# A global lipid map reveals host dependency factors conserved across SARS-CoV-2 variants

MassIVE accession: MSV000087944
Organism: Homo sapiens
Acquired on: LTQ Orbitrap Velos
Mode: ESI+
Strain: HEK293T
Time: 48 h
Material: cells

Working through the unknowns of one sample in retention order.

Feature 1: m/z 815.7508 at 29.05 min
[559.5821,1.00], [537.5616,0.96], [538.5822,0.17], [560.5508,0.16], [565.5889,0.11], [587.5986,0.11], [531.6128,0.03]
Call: Best ion formula, uncertain: C51H100NaO5+. This ion alone may not settle the call.

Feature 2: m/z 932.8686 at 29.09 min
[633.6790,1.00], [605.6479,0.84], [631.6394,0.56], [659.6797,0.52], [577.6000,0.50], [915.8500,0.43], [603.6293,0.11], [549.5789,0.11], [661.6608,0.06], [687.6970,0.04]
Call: Best ion formula, uncertain: C59H114NO6+.

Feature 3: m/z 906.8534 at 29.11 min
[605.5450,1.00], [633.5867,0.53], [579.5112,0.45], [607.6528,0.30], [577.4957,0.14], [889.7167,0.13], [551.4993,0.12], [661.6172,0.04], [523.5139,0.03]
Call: Ion formula C57H112NO6+; adduct and structure open.

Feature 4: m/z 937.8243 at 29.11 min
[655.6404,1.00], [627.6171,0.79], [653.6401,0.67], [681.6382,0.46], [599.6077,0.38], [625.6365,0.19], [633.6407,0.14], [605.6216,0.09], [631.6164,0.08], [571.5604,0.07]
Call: Ion formula C59H110NaO6+; adduct and structure open. This scan alone may not settle the call.

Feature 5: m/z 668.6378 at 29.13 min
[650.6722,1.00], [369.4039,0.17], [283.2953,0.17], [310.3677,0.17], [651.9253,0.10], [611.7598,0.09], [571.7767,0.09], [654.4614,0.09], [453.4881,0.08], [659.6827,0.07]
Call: Best ion formula, uncertain: C45H82NO2+. This scan alone may not settle the call.

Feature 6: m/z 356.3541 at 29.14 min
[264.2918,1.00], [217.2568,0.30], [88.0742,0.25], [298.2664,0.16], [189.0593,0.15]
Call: Ion formula C22H46NO2+; adduct and structure open.

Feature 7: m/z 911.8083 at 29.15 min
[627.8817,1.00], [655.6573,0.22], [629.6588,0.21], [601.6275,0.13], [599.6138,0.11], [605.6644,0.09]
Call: Ion formula C57H108NaO6+; adduct and structure open. This scan alone may not settle the call.

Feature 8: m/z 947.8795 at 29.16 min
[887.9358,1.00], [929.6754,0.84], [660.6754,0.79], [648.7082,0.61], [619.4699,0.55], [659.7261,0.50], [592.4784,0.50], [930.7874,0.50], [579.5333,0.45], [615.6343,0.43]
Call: Best ion formula, uncertain: C59H115N2O6+. This ion alone may not settle the call.

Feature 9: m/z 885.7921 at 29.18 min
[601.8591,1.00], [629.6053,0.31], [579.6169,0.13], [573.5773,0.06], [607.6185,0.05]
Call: Ion formula C55H106NaO6+; adduct and structure open. This scan alone may not settle the call. Some main peaks are unassigned, so the spectrum may be mixed.

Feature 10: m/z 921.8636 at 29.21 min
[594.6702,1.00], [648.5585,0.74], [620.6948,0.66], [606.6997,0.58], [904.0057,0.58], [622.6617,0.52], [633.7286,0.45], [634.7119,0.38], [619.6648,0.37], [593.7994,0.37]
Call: Best ion formula, uncertain: C57H113N2O6+. This ion alone may not settle the call.

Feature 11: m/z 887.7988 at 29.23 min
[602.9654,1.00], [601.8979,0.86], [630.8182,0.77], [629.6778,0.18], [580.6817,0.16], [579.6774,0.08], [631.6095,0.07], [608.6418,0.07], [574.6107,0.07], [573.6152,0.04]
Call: Best ion formula, uncertain: C55H106NaO6+. What was isolated is the M+2 isotope of that ion.

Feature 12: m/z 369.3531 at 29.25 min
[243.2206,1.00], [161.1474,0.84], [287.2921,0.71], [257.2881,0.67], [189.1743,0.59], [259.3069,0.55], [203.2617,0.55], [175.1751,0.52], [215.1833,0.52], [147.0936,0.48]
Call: Ion formula C27H45+; adduct and structure open. This scan alone may not settle the call. Some main peaks are unassigned, so the spectrum may be mixed.

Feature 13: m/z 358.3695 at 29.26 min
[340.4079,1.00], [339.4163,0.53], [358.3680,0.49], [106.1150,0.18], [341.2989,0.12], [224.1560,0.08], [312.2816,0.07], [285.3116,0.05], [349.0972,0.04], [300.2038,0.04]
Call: Best ion formula, uncertain: C22H48NO2+.

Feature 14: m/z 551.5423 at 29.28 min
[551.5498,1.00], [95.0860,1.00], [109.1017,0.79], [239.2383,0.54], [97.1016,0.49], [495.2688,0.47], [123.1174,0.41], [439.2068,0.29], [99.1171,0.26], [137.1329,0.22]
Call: Ranked ion formulas (unconfirmed): C36H71O3+ (74% of fragment height). Top candidate: [M+H]+ of C36H70O3. Assuming C36H71O3+: fragments: 239.2383 C16H31O+, 137.1329 C10H17+, 123.1174 C9H15+, 109.1017 C8H13+, 99.1171 C7H15+, 97.1016 C7H13+, 95.0860 C7H11+.

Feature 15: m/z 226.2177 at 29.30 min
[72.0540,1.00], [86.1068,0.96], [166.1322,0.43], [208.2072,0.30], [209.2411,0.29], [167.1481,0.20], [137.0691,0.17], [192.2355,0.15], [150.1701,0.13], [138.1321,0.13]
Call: Best ion formula, uncertain: C14H28NO+. Some main peaks are unassigned, so the spectrum may be mixed.

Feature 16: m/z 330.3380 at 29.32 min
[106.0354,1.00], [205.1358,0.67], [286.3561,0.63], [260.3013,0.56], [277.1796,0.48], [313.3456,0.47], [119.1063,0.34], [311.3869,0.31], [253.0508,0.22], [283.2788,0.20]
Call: Best ion formula, uncertain: C20H44NO2+. Some main peaks are unassigned, so the spectrum may be mixed.

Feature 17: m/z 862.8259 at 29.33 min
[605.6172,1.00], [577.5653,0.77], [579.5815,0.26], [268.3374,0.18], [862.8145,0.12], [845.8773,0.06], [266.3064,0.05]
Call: Best ion formula, uncertain: C55H108NO5+. This scan alone may not settle the call.

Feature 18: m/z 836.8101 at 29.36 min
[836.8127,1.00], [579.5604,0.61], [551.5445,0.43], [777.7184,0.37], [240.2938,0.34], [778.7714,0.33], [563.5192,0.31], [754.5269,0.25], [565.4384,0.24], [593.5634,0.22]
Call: Best ion formula, uncertain: C53H106NO5+.

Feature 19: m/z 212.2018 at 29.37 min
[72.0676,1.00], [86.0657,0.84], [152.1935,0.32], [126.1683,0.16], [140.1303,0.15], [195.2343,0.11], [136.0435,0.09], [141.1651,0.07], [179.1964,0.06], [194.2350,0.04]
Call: Best ion formula, uncertain: C13H26NO+. Some main peaks are unassigned, so the spectrum may be mixed.

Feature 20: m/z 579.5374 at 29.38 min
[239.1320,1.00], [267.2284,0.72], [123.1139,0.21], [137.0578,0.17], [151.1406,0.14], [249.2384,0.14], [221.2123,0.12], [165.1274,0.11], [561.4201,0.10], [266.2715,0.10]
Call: Ion formula C37H71O4+; adduct and structure open. This scan alone may not settle the call. Some main peaks are unassigned, so the spectrum may be mixed.

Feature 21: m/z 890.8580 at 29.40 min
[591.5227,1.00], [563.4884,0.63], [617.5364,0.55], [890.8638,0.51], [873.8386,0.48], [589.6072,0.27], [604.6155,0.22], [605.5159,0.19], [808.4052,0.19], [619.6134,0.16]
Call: Best ion formula, uncertain: C57H112NO5+.

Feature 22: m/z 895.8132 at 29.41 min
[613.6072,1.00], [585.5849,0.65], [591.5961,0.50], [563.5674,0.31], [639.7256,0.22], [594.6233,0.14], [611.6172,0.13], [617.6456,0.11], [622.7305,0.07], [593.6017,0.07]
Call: Ion formula C57H108NaO5+; adduct and structure open. This ion alone may not settle the call.

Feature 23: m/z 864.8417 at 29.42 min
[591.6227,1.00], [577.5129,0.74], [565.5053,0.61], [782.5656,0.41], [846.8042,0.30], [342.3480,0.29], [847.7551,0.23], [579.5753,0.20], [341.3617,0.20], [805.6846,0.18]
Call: Best ion formula, uncertain: C55H110NO5+.

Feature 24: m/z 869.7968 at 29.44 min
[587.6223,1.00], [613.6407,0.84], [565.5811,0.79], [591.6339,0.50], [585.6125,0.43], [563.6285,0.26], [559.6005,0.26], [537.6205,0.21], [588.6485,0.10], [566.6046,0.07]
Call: Best ion formula, uncertain: C55H106NaO5+. This ion alone may not settle the call.

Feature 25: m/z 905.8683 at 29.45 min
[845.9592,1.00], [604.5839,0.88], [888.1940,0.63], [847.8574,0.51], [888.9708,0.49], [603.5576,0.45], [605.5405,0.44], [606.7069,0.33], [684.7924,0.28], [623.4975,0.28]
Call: Best ion formula, uncertain: C57H113N2O5+. This ion alone may not settle the call.

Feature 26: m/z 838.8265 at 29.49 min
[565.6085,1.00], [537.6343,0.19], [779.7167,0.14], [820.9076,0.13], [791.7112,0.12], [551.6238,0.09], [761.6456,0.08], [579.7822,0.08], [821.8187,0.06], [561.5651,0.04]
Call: Best ion formula, uncertain: C53H108NO5+. This scan alone may not settle the call.

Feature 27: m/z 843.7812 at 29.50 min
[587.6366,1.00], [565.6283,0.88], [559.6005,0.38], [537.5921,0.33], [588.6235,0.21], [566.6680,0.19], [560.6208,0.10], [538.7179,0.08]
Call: Best ion formula, uncertain: C53H104NaO5+. This ion alone may not settle the call.

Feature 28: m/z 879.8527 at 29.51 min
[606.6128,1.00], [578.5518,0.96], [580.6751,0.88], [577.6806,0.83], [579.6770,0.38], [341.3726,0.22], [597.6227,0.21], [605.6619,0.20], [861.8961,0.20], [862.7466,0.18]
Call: Best ion formula, uncertain: C55H111N2O5+. This ion alone may not settle the call.

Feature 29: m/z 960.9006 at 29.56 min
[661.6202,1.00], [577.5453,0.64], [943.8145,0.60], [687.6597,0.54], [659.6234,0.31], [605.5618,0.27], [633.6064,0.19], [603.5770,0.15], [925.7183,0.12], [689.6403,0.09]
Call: Ion formula C61H118NO6+; adduct and structure open.

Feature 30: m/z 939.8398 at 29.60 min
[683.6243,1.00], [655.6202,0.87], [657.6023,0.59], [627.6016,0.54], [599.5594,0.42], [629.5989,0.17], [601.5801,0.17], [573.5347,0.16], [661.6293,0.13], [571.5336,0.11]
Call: Best ion formula, uncertain: C61H111O6+. This scan alone may not settle the call.

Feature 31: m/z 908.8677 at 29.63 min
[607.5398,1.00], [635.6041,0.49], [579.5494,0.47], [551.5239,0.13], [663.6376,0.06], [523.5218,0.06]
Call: Best ion formula, uncertain: C57H114NO6+. Some main peaks are unassigned, so the spectrum may be mixed.

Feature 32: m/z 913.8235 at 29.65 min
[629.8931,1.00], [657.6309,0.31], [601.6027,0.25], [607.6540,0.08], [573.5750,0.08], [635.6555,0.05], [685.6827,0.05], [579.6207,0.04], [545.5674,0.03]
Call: Ion formula C57H110NaO6+; adduct and structure open. This scan alone may not settle the call.

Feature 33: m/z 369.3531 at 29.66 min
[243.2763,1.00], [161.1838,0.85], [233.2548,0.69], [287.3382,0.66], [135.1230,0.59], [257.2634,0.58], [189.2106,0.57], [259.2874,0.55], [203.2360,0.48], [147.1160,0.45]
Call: Ion formula C27H45+; adduct and structure open. This scan alone may not settle the call. Some main peaks are unassigned, so the spectrum may be mixed.

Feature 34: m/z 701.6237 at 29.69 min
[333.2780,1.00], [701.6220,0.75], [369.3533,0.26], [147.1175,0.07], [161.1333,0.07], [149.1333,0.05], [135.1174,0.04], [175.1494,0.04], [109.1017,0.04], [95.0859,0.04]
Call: A weak lead: CE 20:1, C47H82O2, [M+Na]+.
Assigned peaks: m/z 109.1017 C8H13+; m/z 135.1174 C10H15+; m/z 147.1175 C11H15+; m/z 149.1333 C11H17+; m/z 161.1333 C12H17+; m/z 175.1494 C13H19+; m/z 333.2780 C20H38NaO2+; m/z 369.3533 C27H45+; m/z 701.6220 C47H82NaO2+ precursor
